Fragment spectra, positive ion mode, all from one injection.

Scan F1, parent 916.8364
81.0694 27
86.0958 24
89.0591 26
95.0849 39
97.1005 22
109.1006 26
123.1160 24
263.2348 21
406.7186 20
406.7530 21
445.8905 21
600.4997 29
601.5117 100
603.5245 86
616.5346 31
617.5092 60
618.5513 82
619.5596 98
Ion formula probably C58H110NO6+. It comes off at 895 s. Energy setting: 27.

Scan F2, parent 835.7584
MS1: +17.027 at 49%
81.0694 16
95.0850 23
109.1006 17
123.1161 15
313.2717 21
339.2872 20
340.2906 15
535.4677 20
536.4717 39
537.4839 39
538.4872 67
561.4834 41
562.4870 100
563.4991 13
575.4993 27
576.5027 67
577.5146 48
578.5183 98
The ion is C52H100NO6+. What was isolated is the M+1 isotope of that ion. It comes off at 899 s. Energy setting: 27.

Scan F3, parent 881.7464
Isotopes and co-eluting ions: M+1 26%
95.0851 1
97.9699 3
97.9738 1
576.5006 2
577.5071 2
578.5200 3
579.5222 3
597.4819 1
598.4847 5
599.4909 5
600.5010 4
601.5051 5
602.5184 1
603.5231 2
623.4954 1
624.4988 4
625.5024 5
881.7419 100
The ion is C55H100NaO6+. What was isolated is the M+2 isotope of that ion. It comes off at 900 s. Energy setting: 27.

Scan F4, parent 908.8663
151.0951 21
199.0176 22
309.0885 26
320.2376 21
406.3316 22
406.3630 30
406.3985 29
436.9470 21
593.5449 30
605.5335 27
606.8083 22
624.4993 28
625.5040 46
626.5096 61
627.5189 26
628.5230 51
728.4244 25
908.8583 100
Ion formula probably C57H114NO6+. It comes off at 895 s. Energy setting: 27.

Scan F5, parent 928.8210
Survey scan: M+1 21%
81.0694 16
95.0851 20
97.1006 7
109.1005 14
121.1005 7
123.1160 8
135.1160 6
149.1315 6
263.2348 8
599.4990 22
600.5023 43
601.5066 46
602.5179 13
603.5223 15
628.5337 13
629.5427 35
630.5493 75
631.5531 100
Ion formula probably C59H108NO6+. What was isolated is the M+2 isotope of that ion. It comes off at 898 s. Energy setting: 27.

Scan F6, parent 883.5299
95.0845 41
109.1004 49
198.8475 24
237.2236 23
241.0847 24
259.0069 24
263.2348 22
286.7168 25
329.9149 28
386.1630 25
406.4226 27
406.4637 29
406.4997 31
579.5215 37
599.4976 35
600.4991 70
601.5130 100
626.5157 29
Fragments with one fitting formula: 109.1004 C8H13+, 95.0845 C7H11+. No formula scored well. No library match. It comes off at 902 s. Energy setting: 27.

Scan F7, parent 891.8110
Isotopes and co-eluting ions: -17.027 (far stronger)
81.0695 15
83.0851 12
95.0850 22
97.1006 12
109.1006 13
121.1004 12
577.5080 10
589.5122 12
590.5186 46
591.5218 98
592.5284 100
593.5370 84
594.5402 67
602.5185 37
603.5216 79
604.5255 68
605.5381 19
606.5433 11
Fragments with one fitting formula: 121.1004 C9H13+, 109.1006 C8H13+, 97.1006 C7H13+, 95.0850 C7H11+, 83.0851 C6H11+, 81.0695 C6H9+. No formula scored well. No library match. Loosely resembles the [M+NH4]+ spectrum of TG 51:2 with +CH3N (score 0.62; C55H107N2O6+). It comes off at 900 s. Energy setting: 27.

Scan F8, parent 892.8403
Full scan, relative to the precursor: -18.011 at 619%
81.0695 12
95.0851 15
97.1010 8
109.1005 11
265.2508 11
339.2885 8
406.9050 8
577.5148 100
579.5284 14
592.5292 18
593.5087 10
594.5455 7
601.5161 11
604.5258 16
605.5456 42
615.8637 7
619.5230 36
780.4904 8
Fragments with one fitting formula: 109.1005 C8H13+, 97.1010 C7H13+, 95.0851 C7H11+, 81.0695 C6H9+. No formula scored well. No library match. It comes off at 895 s. Energy setting: 27.

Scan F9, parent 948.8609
81.0693 11 C6H9+
95.0848 19 C7H11+
97.1005 14 C7H13+
109.1004 17 C8H13+
245.2241 10 C18H29+
263.2359 10 C18H31O+
369.3336 10 C23H45O3+
477.3914 10 C30H53O4+
493.3854 13 C30H53O5+
577.5140 13 C37H69O4+
601.5148 33
619.5243 45 C39H71O5+
631.5619 23 C41H75O4+
633.5766 100 C41H77O4+
635.5918 14 C41H79O4+
649.5710 31 C41H77O5+
675.5876 14 C43H79O5+
880.7386 78
Ion C59H114NO7+, likely [M+NH4]+ of C59H110O7; structure open. It comes off at 892 s. Energy setting: 27.

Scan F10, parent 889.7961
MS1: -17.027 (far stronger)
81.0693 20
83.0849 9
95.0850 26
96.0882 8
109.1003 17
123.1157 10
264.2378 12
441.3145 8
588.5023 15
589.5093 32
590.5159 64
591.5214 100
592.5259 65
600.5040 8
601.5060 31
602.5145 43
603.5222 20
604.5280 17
Ion formula probably C55H105N2O6+. This ion alone may not settle the call. It comes off at 890 s. Energy setting: 27.

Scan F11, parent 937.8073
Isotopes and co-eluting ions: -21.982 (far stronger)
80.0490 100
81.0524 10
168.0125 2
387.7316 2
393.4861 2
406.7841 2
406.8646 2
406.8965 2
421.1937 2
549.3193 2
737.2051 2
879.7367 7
Ion formula probably C60H106NO6+. What was isolated is the M+1 isotope of that ion. It comes off at 902 s. Energy setting: 27.

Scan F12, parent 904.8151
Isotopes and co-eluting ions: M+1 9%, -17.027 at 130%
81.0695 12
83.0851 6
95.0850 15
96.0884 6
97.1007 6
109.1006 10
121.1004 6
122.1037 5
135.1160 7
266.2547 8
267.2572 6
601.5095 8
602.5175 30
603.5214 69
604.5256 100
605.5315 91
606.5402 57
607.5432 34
Ion formula probably C57H108NO6+. What was isolated is the M+2 isotope of that ion. It comes off at 891 s. Energy setting: 27.

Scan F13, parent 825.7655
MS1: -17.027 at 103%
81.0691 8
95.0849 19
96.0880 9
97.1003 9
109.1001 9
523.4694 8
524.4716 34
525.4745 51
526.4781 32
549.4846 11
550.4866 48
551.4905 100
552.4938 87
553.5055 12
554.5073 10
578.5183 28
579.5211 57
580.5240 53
Fragments with one fitting formula: 109.1001 C8H13+, 97.1003 C7H13+, 95.0849 C7H11+, 81.0691 C6H9+. No formula scored well. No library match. It comes off at 890 s. Energy setting: 27.

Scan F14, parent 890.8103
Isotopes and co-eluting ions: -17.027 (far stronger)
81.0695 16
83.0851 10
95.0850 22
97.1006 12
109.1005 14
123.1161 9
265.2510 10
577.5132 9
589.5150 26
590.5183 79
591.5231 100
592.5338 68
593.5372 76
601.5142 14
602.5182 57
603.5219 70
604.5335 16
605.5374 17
The ion is C56H106NO6+. What was isolated is the M+2 isotope of that ion. It comes off at 897 s. Energy setting: 27.

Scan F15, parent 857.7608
81.0692 14 C6H9+
83.0851 8 C6H11+
95.0849 15 C7H11+
97.1006 10 C7H13+
109.1003 14 C8H13+
123.1159 8 C9H15+
184.0719 22 C9H12O4+•
261.2198 7 C18H29O+
279.7045 6
313.2708 27 C19H37O3+
408.7724 10
527.4789 27 C36H63O2+
545.4882 17 C36H65O3+
575.5002 18 C37H67O4+
577.5161 20 C37H69O4+
601.5143 100 C39H69O4+
839.7433 9 C55H99O5+
857.7514 38 C55H101O6+ (precursor)
Ion C55H101O6+, likely [M+H]+ of C55H100O6; structure open. It comes off at 897 s. Energy setting: 27.

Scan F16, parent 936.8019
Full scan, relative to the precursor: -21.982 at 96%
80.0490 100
Ion formula probably C60H106NO6+. A better scan would help confirm this. It comes off at 892 s. Energy setting: 27.

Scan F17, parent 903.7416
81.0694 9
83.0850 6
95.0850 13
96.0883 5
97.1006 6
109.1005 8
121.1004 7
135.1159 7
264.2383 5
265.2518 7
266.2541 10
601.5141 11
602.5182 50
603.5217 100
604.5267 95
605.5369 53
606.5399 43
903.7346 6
Ion formula probably C57H100NaO6+. Some main peaks are unassigned, so the spectrum may be mixed. The spectrum may be mixed. It comes off at 890 s. Energy setting: 27.

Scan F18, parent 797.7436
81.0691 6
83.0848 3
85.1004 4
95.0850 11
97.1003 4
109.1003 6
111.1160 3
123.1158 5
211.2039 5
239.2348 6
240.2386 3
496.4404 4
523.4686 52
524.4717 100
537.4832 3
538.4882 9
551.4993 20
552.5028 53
Ion formula probably C49H98NO6+. What was isolated is the M+1 isotope of that ion. It comes off at 897 s. Energy setting: 27.

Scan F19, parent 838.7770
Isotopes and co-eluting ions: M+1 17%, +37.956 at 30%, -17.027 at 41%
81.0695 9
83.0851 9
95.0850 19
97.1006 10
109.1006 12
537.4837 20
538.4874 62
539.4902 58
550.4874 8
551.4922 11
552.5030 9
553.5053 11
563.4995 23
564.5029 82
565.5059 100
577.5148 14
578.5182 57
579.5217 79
The ion is C52H102NO6+. What was isolated is the M+2 isotope of that ion. It comes off at 900 s. Energy setting: 27.

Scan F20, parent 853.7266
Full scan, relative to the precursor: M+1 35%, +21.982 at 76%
94.8562 3
94.8600 1
95.0849 2 C7H11+
549.4842 2
551.4990 4
553.5073 2
554.5089 2
555.5114 1 C38H67O2+
571.4659 2 C35H64NaO4+
573.4813 5 C35H66NaO4+
575.4991 7
577.5089 2
578.5123 2
579.5148 3
580.5178 2 C38H69NaO2+•
597.4811 17 C37H66NaO4+
599.4980 1
853.7191 100 C53H98NaO6+ (precursor)
Ion C53H98NaO6+, likely [M+Na]+ of C53H98O6; structure open. Class: Glycerolipids. It comes off at 900 s. Energy setting: 27.

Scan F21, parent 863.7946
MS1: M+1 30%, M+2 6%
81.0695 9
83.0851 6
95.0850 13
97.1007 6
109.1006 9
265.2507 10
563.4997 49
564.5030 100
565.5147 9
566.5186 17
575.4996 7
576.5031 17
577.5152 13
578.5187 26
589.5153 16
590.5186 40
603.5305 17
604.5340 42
Fragments with one fitting formula: 109.1006 C8H13+, 97.1007 C7H13+, 95.0850 C7H11+, 83.0851 C6H11+, 81.0695 C6H9+. No formula scored well. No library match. It comes off at 897 s. Energy setting: 27.

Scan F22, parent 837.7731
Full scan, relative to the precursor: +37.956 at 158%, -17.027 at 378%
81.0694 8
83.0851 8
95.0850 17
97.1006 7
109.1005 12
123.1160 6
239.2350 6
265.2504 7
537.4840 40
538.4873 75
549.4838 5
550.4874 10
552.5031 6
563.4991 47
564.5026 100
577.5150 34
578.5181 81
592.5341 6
The ion is C52H102NO6+. What was isolated is the M+1 isotope of that ion. It comes off at 895 s. Energy setting: 27.

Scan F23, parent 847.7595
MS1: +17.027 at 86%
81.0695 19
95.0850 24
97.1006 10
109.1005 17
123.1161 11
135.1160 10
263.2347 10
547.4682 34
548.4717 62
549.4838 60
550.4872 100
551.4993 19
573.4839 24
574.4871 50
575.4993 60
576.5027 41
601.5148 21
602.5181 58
The ion is C53H100NO6+. What was isolated is the M+1 isotope of that ion. It comes off at 896 s. Energy setting: 27.

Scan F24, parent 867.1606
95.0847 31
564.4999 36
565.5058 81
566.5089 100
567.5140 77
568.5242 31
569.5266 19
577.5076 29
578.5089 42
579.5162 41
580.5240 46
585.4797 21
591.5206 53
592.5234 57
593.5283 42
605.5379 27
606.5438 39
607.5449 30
Fragments with one fitting formula: 95.0847 C7H11+. No formula scored well. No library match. It comes off at 901 s. Energy setting: 27.

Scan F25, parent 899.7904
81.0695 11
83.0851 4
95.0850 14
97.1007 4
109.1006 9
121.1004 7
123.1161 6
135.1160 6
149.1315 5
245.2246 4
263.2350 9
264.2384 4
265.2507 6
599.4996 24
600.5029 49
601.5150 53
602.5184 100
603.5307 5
The ion is C57H104NO6+. What was isolated is the M+1 isotope of that ion. It comes off at 898 s. Energy setting: 27.

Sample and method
Species: Helicoverpa armigera
MS platform: Thermo Fusion Tribrid Orbitrap
Time: late response (48 h)
Method: positive mode
Treatment: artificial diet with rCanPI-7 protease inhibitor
Medium: artificial diet
Material: whole larvae
This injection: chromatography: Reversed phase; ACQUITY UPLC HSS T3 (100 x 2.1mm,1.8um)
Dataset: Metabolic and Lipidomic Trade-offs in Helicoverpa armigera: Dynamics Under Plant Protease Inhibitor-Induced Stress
